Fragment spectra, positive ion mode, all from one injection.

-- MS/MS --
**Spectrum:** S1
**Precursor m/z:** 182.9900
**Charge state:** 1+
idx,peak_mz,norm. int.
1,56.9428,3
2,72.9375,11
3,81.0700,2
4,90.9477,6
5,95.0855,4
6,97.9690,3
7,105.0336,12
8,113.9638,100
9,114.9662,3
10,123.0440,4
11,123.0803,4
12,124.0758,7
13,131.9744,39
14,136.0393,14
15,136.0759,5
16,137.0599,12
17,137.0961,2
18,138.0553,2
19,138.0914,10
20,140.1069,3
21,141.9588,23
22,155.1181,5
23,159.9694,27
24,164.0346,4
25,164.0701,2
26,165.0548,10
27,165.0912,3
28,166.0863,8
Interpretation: Reads as inorganic or metal-containing ion. A better scan would help confirm this. RT = 1.3 min

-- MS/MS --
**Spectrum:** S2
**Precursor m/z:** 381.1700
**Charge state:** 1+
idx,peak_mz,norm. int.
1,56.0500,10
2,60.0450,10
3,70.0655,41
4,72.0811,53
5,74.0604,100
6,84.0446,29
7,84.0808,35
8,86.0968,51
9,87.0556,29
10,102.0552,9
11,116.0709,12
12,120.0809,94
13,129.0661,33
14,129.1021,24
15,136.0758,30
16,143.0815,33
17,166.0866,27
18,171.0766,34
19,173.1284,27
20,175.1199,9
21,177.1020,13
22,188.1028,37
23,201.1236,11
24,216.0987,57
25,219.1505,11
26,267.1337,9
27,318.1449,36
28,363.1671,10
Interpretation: Small ions: 120.0809 C8H10N+, 116.0709 C5H10NO2+, 102.0552 C4H8NO2+, 87.0556 C3H7N2O+, 86.0968 C5H12N+, 84.0808 C5H10N+, 84.0446 C4H6NO+, 74.0604 C3H8NO+, 72.0811 C4H10N+, 70.0655 C4H8N+, 60.0450 C2H6NO+, 56.0500 C3H6N+. Possible markers: 120.0809 (phenylalanine immonium), 86.0968 (leucine or isoleucine immonium), 84.0808 (lysine or pipecolate immonium). Formula: undetermined. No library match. RT = 1.3 min

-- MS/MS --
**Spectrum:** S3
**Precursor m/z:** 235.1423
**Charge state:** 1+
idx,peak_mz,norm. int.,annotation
1,57.0704,19,C4H9+
2,60.0450,3,
3,69.0703,5,C5H9+
4,70.0656,23,C4H8N+
5,72.0812,21,C4H10N+
6,84.0810,17,C5H10N+
7,84.9601,11,
8,86.0967,100,C5H12N+
9,110.0714,12,
10,114.1028,39,
11,120.0808,5,C8H10N+
12,126.0551,5,C6H8NO2+
13,129.1024,10,C6H13N2O+
14,143.0606,26,
15,147.1131,9,C6H15N2O2+ (C7H4 lost)
16,155.0708,5,
17,159.0659,3,
18,173.0804,5,
19,179.1069,15,C11H15O2+ (C2H4N2 lost)
20,199.1817,4,
21,204.0863,3,
22,210.9513,10,
23,212.9470,3,
24,217.1071,12,
25,217.1956,4,
26,218.0462,3,
27,225.0980,12,
28,235.1436,33,C13H19N2O2+ (precursor)
Interpretation: Ion formula probably C13H19N2O2+. This spectrum alone may not be enough to confirm it. RT = 1.3 min

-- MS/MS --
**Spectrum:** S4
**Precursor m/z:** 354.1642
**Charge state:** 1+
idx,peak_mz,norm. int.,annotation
1,60.0449,23,C2H6NO+
2,70.0655,30,C4H8N+
3,72.0812,67,C4H10N+
4,73.0473,7,
5,73.0846,7,
6,74.0605,21,C3H8NO+
7,84.0447,8,C4H6NO+
8,84.0810,34,C5H10N+
9,86.0966,23,C5H12N+
10,98.0603,24,C5H8NO+
11,110.0712,14,C5H8N3+
12,116.0707,100,C5H10NO2+
13,117.0744,7,
14,120.0809,71,C8H10N+
15,129.1022,23,C6H13N2O+
16,130.0861,16,C6H12NO2+
17,136.0761,21,C8H10NO+
18,143.0818,72,C6H11N2O2+
19,143.1180,37,C7H15N2O+
20,144.1215,21,
21,161.0925,84,C6H13N2O3+
22,166.0868,62,C9H12NO2+
23,171.0766,8,C7H11N2O3+
24,171.1126,9,C8H15N2O2+
25,172.1169,9,
26,175.1192,6,
27,189.0871,83,C7H13N2O4+
28,336.1559,19,C16H22N3O5+ (H2O lost)
Interpretation: [M+H]+ of C16H23N3O6; probably Ser-Thr-Phe, CC(O)C(NC(=O)C(N)CO)C(=O)NC(Cc1ccccc1)C(=O)O or a near isomer. Class: Polypeptides. RT = 1.3 min.
Possible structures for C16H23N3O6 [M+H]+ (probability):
  Ser-Thr-Phe, CC(O)C(NC(=O)C(N)CO)C(=O)NC(Cc1ccccc1)C(=O)O, p=0.73
  other, p=0.27

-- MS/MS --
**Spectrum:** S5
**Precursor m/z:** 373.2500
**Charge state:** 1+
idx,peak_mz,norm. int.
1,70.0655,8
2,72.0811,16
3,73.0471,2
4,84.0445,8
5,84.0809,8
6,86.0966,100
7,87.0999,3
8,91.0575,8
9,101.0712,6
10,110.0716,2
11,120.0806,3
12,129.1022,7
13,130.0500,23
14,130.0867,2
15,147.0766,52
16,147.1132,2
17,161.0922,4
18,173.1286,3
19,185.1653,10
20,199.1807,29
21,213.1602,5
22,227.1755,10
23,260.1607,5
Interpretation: Small ions: 130.0500 C5H8NO3+, 101.0712 C4H9N2O+, 86.0966 C5H12N+, 84.0809 C5H10N+, 84.0445 C4H6NO+, 72.0811 C4H10N+, 70.0655 C4H8N+. Possible markers: 86.0966 (leucine or isoleucine immonium). Candidate ion formulas, none certain: C22H33N2O3+ (score 0.15, explains 90%). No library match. RT = 1.4 min

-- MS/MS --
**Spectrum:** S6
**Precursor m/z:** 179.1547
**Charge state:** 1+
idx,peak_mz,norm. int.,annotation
1,55.0548,2,
2,56.9655,4,
3,57.0705,4,C4H9+
4,58.0657,25,C3H8N+
5,59.0497,10,
6,71.0860,17,C5H11+
7,72.0812,19,C4H10N+
8,73.0288,9,
9,84.0811,25,C5H10N+ (C6H9N lost)
10,84.9599,5,
11,86.0966,16,C5H12N+ (C6H7N lost)
12,88.0216,3,
13,91.0543,15,C7H7+ (C4H12N2 lost)
14,105.0336,14,
15,109.0762,73,C6H9N2+ (C5H10 lost)
16,110.0795,6,
17,119.0493,51,
18,119.0856,3,
19,120.0526,7,
20,120.0808,11,C8H10N+ (C3H9N lost)
21,121.0650,5,
22,123.0918,21,C7H11N2+ (C4H8 lost)
23,128.9509,2,
24,129.1022,7,
25,134.0598,6,
26,155.9750,9,
27,174.9854,7,
28,179.1545,100,C11H19N2+ (precursor)
Interpretation: Ion formula probably C11H19N2+. RT = 1.4 min

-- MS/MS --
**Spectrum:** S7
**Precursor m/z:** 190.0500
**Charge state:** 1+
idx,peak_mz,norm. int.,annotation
1,84.9598,3,
2,116.9662,3,
3,137.0598,4,
4,139.9823,6,
5,146.0604,2,
6,162.0552,100,C9H8NO2+ (CO lost)
7,163.0587,11,
8,167.9773,10,
9,173.0810,4,
10,190.0500,97,C10H8NO3+ (precursor)
Interpretation: Likely Kynurenic acid, O=C(O)c1cc(=O)c2ccccc2[nH]1 (C10H7NO3, [M+H]+). Class: Quinolines and derivatives. RT = 1.4 min.
Possible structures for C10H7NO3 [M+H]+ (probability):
  Kynurenic acid, O=C(O)c1cc(=O)c2ccccc2[nH]1, p=0.76
  other, p=0.24

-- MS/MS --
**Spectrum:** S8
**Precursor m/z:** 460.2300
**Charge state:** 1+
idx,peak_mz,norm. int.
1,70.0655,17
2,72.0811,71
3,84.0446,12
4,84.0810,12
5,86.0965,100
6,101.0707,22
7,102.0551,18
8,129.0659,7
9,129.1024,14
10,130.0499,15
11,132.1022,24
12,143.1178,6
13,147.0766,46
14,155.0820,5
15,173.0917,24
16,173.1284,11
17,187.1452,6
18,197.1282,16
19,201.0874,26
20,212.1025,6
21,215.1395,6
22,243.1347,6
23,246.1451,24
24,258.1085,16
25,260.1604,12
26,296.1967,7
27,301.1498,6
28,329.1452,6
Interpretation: Small ions: 173.0917 C7H13N2O3+, 130.0499 C5H8NO3+, 102.0551 C4H8NO2+, 101.0707 C4H9N2O+, 86.0965 C5H12N+, 84.0810 C5H10N+, 84.0446 C4H6NO+, 72.0811 C4H10N+, 70.0655 C4H8N+. Possible markers: 86.0965 (leucine or isoleucine immonium), 70.0655 (proline immonium). Candidate ion formulas, none certain: C20H34N3O9+ (score 0.11, explains 100%). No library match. RT = 1.4 min

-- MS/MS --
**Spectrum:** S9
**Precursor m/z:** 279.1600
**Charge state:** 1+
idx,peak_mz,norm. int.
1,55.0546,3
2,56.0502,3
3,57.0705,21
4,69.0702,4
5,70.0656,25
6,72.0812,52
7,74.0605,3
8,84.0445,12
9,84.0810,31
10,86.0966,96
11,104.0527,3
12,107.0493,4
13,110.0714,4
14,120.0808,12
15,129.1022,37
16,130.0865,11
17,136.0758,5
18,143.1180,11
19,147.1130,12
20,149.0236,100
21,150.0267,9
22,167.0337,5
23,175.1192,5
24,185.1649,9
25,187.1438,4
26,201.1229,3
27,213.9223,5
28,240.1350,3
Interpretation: Small ions: 120.0808 C8H10N+, 86.0966 C5H12N+, 84.0810 C5H10N+, 84.0445 C4H6NO+, 72.0812 C4H10N+, 70.0656 C4H8N+, 57.0705 C4H9+. Possible markers: 86.0966 (leucine or isoleucine immonium), 84.0810 (lysine or pipecolate immonium), 70.0656 (proline immonium). Formula: undetermined. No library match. RT = 1.4 min

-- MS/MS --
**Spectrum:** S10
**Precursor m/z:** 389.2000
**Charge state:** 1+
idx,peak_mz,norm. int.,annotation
1,56.0499,6,C3H6N+
2,70.0656,25,C4H8N+
3,72.0811,64,C4H10N+
4,74.0604,7,C3H8NO+
5,84.0445,18,C4H6NO+
6,84.0809,25,C5H10N+
7,86.0965,100,C5H12N+
8,101.0711,23,C4H9N2O+
9,102.0549,43,C4H8NO2+
10,104.0528,6,
11,127.0868,5,C6H11N2O+
12,129.0659,17,C5H9N2O2+
13,129.1021,25,C6H13N2O+
14,132.1021,35,C6H14NO2+
15,143.1183,30,C7H15N2O+
16,145.0971,17,C6H13N2O2+
17,155.0818,23,C7H11N2O2+
18,159.0770,7,C6H11N2O3+
19,173.0922,72,C7H13N2O3+
20,183.0761,6,C8H11N2O3+
21,187.0715,17,C7H11N2O4+
22,187.1441,31,C9H19N2O2+
23,189.1231,32,C8H17N2O3+
24,197.1278,12,C10H17N2O2+
25,201.0870,40,C8H13N2O4+
26,203.1399,6,C9H19N2O3+
27,215.1388,13,C10H19N2O3+
28,258.1083,13,C10H16N3O5+
Interpretation: Ion formula probably C16H29N4O7+. A better scan would help confirm this. RT = 1.4 min

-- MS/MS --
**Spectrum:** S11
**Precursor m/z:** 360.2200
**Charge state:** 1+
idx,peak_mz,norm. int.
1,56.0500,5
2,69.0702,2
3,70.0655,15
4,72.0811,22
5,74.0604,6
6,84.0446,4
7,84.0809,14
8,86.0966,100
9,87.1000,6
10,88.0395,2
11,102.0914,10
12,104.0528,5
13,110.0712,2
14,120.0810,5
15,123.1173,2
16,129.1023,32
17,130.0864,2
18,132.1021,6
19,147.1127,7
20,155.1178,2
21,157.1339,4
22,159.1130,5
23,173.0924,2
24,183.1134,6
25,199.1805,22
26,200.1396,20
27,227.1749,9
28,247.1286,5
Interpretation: Small ions: 120.0810 C8H10N+, 86.0966 C5H12N+, 84.0809 C5H10N+, 74.0604 C3H8NO+, 72.0811 C4H10N+, 70.0655 C4H8N+, 56.0500 C3H6N+. Possible markers: 86.0966 (leucine or isoleucine immonium). Formula: undetermined. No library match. RT = 1.4 min

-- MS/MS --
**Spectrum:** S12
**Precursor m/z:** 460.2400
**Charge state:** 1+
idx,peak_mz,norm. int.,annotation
1,70.0656,29,C4H8N+
2,72.0811,87,C4H10N+
3,74.0605,9,C3H8NO+
4,84.0446,26,C4H6NO+
5,84.0809,18,C5H10N+
6,86.0966,100,C5H12N+
7,101.0710,11,C4H9N2O+
8,102.0548,17,C4H8NO2+
9,116.0707,7,C5H10NO2+
10,129.0656,6,C5H9N2O2+
11,129.1022,32,C6H13N2O+
12,132.1020,40,C6H14NO2+
13,141.0660,6,C6H9N2O2+
14,143.1179,31,C7H15N2O+
15,147.0765,23,C5H11N2O3+
16,159.1131,22,C7H15N2O2+
17,173.0923,22,C7H13N2O3+
18,173.1285,22,C8H17N2O2+
19,183.0760,9,C8H11N2O3+
20,201.0868,25,C8H13N2O4+
21,201.1242,25,C9H17N2O3+
22,203.1395,8,C9H19N2O3+
23,212.1032,10,C9H14N3O3+
24,215.1391,12,C10H19N2O3+
25,240.0979,7,C10H14N3O4+
26,247.1095,8,C13H15N2O3+
27,258.1067,8,
28,260.1624,6,
Interpretation: C19H34N5O8+; most likely C19H33N5O8 as [M+H]+. No structure assigned. A better scan would help confirm this. RT = 1.4 min

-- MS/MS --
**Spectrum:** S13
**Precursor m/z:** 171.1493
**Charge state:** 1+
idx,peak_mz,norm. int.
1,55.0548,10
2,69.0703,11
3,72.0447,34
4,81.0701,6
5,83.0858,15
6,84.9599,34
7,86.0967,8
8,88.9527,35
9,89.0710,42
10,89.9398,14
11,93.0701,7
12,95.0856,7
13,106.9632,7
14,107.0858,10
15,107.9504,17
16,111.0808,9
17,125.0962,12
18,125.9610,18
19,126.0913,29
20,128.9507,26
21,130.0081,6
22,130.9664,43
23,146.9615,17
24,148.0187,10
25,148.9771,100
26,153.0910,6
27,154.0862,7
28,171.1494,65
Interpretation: Ion formula probably C9H19N2O+. Some main peaks are unassigned, so the spectrum may be mixed. RT = 1.5 min

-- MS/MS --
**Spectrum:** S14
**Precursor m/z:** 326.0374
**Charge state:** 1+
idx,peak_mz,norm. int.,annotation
1,70.0656,6,C4H8N+
2,72.0812,5,
3,74.0604,3,C3H8NO+
4,84.0445,2,
5,84.0810,7,
6,86.0966,7,
7,98.9844,3,
8,110.0712,3,
9,120.0808,6,C8H10N+
10,129.1023,5,
11,136.0757,4,C8H10NO+
12,232.0289,15,C9H6N5OS+ (C2H6O2S lost)
13,233.0367,45,
14,234.0426,9,
15,246.0444,18,C10H8N5OS+ (CH4O2S lost)
16,247.1197,6,
17,260.0236,18,C10H6N5O2S+ (CH6OS lost)
18,261.0313,40,C10H7N5O2S+•
19,262.0359,7,
20,264.0008,3,C9H6N5OS2+ from *c1sc2nc3nc(N)[nH]c(=O)c3nc2c1SC
21,265.0089,4,
22,279.0238,8,C10H9N5OS2+•
23,279.9953,8,C9H6N5O2S2+ (C2H6O lost)
24,280.0307,8,C10H10N5OS2+ (CH2O2 lost)
25,295.0189,11,C10H9N5O2S2+•
26,308.0266,65,C11H10N5O2S2+ (H2O lost)
27,309.0289,11,
28,326.0375,100,C11H12N5O3S2+ (precursor)
Interpretation: Likely Urothion, CSc1c(C(O)CO)sc2nc3nc(N)[nH]c(=O)c3nc12 (C11H11N5O3S2, [M+H]+). Class: Pteridines and derivatives. RT = 1.5 min.
Possible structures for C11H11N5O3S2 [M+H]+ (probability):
  Urothion, CSc1c(C(O)CO)sc2nc3nc(N)[nH]c(=O)c3nc12, p=0.77
  other, p=0.23

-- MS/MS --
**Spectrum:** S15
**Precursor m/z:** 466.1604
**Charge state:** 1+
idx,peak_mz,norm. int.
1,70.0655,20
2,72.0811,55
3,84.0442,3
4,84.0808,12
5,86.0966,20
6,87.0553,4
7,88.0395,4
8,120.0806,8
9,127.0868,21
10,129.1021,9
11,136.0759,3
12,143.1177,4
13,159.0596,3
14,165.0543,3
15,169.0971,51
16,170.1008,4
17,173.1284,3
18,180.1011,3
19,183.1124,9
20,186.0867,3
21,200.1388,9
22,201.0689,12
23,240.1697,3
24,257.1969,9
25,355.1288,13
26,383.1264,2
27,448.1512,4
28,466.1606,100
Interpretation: Small ions: 120.0806 C8H10N+, 88.0395 C3H6NO2+, 87.0553 C3H7N2O+, 86.0966 C5H12N+, 84.0808 C5H10N+, 72.0811 C4H10N+, 70.0655 C4H8N+. Possible markers: 120.0806 (phenylalanine immonium), 86.0966 (leucine or isoleucine immonium), 84.0808 (lysine or pipecolate immonium). Candidate ion formulas, none certain: C24H24N3O7+ (score 0.46, explains 93%). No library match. RT = 1.5 min

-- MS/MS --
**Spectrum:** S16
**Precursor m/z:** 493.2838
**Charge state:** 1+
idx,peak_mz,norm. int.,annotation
1,67.9175,4,
2,70.0655,35,C4H8N+
3,72.0811,32,C4H10N+
4,74.0136,5,
5,84.0446,11,C4H6NO+
6,84.0810,22,C5H10N+
7,86.0964,27,C5H12N+
8,99.8546,5,
9,101.0710,5,C4H9N2O+
10,102.0555,8,C4H8NO2+
11,112.1121,27,C7H14N+
12,129.1021,22,C6H13N2O+
13,129.1387,25,C7H17N2+
14,155.1180,6,C8H15N2O+
15,182.0811,5,C9H12NO3+
16,185.1250,5,
17,198.1601,8,C10H20N3O+
18,240.1705,7,C12H22N3O2+
19,265.0872,6,C17H13O3+
20,464.2532,8,C27H34N3O4+ (CH3N lost)
21,493.2817,100,C28H37N4O4+ (precursor)
Interpretation: C28H37N4O4+; most likely C28H36N4O4 as [M+H]+. No structure assigned. RT = 1.5 min.
Possible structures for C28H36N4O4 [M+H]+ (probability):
  O=C1C2c3cc(ccc3OC2c2ccc(O)cc2)C2CC(O)=NCCCN1CCCCNCCCN2, p=0.50
  O=C1CC2NCCCNCCCCN(CCCN1)C(=O)C=Cc1ccc(O)c(c1)Oc1ccc2cc1, p=0.08
  O=C1CC2NCCCNCCCCN(CCCN1)C(=O)C1c3c(cccc32)OC1c1ccc(O)cc1, p=0.04
  other, p=0.38

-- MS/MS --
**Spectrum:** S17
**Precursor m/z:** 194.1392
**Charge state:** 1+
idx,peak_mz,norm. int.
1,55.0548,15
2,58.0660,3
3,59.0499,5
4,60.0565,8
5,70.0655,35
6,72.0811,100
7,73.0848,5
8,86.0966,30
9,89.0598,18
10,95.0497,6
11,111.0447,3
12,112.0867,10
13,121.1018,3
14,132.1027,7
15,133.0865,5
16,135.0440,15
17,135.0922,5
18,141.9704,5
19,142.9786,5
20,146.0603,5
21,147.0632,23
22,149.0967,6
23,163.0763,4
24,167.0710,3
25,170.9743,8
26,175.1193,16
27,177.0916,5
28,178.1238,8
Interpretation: Candidate ion formulas, none certain: C8H20NO4+ (score 0.56, explains 57%). Assuming C8H20NO4+: fragment formulas: 133.0865 C6H13O3+, 95.0497 C6H7O+, 89.0598 C4H9O2+, 59.0499 C3H7O+, 55.0548 C4H7+. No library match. RT = 1.5 min

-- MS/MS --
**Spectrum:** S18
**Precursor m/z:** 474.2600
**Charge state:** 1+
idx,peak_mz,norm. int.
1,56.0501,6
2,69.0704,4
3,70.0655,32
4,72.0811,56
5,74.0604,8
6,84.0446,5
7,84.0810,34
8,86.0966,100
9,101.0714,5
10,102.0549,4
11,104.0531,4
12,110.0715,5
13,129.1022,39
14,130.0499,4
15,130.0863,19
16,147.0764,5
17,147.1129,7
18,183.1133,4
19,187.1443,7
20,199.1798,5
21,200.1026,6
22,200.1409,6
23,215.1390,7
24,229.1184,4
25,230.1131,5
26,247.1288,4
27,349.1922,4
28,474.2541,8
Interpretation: Small ions: 86.0966 C5H12N+, 84.0810 C5H10N+, 74.0604 C3H8NO+, 72.0811 C4H10N+, 70.0655 C4H8N+, 56.0501 C3H6N+. Possible markers: 86.0966 (leucine or isoleucine immonium), 84.0810 (lysine or pipecolate immonium), 70.0655 (proline immonium). Candidate ion formulas, none certain: C25H36N3O6+ (score 0.09, explains 100%). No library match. RT = 1.5 min

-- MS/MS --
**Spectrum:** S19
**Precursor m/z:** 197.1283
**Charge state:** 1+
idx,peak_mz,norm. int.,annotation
1,68.0500,4,
2,70.0655,4,C4H8N+
3,72.0810,4,C4H10N+
4,81.0701,3,
5,84.0810,36,C5H10N+
6,95.0855,3,
7,105.0698,4,
8,109.0649,4,C7H9O+ (C3H8N2O lost)
9,120.0806,4,
10,123.0802,4,
11,125.9640,4,
12,126.9724,4,
13,130.0865,15,C6H12NO2+ (C4H5N lost)
14,131.9509,5,
15,133.0646,4,
16,134.0965,100,C9H12N+ (CH5NO2 lost)
17,135.1000,11,
18,137.0599,7,C8H9O2+ (C2H8N2 lost)
19,137.1072,4,
20,138.0915,12,C8H12NO+ (C2H5NO lost)
21,149.9617,6,
22,151.0753,6,C9H11O2+ (CH6N2 lost)
23,151.0867,3,
24,155.0700,2,
25,172.9784,7,
26,174.9852,24,
27,179.0821,6,
28,197.1279,39,C10H17N2O2+ (precursor)
Interpretation: [M+H]+ of C10H16N2O2; best candidate, uncertain: alpha-Amino-1H-pyrrole-1-hexanoic acid, NC(CCCCn1cccc1)C(=O)O. Class: Carboxylic acids and derivatives. RT = 1.5 min.
Possible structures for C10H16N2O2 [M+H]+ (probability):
  alpha-Amino-1H-pyrrole-1-hexanoic acid, NC(CCCCn1cccc1)C(=O)O, p=0.58
  Amyclenomycin, NC1C=CC(CCC(N)C(=O)O)C=C1, p=0.06
  other, p=0.36

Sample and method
Organism or sample type: Rattus norvegicus
MS platform: Q Exactive
Material: feces
Title: ONR RatStudy
